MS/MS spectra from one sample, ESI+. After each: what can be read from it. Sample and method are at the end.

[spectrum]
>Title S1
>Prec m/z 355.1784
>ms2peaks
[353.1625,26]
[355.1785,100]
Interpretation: Formula candidates: C17H28N2O4P+ 0.17. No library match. Elutes at 4.5 min.

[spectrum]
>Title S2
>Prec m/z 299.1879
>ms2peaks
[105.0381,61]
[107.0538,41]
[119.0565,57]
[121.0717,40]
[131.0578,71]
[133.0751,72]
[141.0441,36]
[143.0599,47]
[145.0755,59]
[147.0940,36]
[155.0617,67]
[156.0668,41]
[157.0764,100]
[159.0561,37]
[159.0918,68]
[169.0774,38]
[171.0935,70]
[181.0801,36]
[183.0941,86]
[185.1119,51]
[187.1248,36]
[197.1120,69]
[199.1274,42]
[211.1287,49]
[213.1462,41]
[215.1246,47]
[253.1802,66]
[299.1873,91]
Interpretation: Small ions: 159.0918 C10H11N2+, 157.0764 C10H9N2+, 145.0755 C9H9N2+, 143.0599 C9H7N2+. No formula scored well. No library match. Elutes at 4.5 min.

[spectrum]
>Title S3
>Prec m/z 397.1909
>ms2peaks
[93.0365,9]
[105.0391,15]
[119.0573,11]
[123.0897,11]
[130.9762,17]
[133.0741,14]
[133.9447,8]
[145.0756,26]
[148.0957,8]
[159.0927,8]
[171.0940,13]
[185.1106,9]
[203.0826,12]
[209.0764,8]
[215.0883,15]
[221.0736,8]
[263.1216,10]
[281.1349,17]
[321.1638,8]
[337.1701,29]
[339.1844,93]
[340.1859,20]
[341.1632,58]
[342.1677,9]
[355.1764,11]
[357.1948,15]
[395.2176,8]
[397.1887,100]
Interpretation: Precursor loses C2H4O2 to 337.1701. Small ions: 145.0756 C9H9N2+. Formula candidates: C18H29N4O4S+ 0.11. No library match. Elutes at 4.3 min.

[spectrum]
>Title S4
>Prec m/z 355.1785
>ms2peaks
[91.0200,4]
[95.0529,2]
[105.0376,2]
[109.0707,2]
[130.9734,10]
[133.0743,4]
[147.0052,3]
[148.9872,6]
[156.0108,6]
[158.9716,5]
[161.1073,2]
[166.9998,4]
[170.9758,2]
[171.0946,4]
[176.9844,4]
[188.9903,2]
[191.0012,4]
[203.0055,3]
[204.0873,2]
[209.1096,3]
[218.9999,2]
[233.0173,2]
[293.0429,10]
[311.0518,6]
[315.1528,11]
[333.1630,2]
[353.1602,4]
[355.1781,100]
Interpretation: Small ions: 161.1073 C10H13N2+. No formula scored well. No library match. Elutes at 4.3 min.

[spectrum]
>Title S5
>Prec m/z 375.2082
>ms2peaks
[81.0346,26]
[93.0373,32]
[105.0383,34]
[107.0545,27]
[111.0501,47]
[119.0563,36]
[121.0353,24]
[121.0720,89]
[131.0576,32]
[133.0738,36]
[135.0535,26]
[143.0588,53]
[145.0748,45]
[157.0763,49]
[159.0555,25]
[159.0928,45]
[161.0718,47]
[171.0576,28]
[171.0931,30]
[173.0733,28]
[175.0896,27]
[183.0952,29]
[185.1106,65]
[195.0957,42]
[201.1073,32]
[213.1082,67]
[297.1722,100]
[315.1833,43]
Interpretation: Small ions: 157.0763 C10H9N2+. No formula scored well. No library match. Elutes at 4.2 min.

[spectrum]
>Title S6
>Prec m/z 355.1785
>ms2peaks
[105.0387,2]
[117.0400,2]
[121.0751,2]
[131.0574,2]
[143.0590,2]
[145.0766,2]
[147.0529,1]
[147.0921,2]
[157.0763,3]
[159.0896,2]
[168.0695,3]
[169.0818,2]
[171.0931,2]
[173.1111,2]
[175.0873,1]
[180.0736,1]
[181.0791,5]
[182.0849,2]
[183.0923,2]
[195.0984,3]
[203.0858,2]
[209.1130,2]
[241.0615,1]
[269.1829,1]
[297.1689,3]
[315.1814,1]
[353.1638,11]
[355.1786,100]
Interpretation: Small ions: 157.0763 C10H9N2+, 147.0921 C9H11N2+, 145.0766 C9H9N2+. No formula scored well. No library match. Elutes at 4.3 min.

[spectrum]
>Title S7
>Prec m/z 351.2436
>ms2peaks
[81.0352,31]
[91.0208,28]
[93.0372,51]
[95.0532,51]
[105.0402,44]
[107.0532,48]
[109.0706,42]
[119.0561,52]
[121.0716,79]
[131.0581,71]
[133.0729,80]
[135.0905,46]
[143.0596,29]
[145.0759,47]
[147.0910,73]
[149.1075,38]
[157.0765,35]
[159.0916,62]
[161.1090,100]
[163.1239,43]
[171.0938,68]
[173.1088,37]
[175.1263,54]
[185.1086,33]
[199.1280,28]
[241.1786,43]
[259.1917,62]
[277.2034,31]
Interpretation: Small ions: 159.0916 C10H11N2+, 157.0765 C10H9N2+, 149.1075 C9H13N2+, 145.0759 C9H9N2+. No formula scored well. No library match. Elutes at 4.2 min.

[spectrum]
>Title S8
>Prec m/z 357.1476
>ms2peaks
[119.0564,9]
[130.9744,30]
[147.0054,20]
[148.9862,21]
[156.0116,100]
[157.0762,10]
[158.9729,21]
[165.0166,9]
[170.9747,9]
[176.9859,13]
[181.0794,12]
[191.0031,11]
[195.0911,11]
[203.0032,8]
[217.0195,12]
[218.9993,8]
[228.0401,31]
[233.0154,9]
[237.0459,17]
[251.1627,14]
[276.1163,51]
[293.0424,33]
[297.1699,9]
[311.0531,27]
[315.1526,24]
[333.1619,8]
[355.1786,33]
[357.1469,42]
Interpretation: Small ions: 157.0762 C10H9N2+. No formula scored well. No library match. Elutes at 4.2 min.

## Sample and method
Organism or sample type: Sarcophyton glaucum
Acquired on: maXis
This injection: material: soft coral tissue, dried; extract: dichloromethane-methanol (1:1); method: C18 reverse phase, ESI positive, maXis; latitude and longitude as deposited: 7.54 N, 134.47 E; genotype: clade F
Title: Sarcophyton coral samples from Palau
Keywords: coral
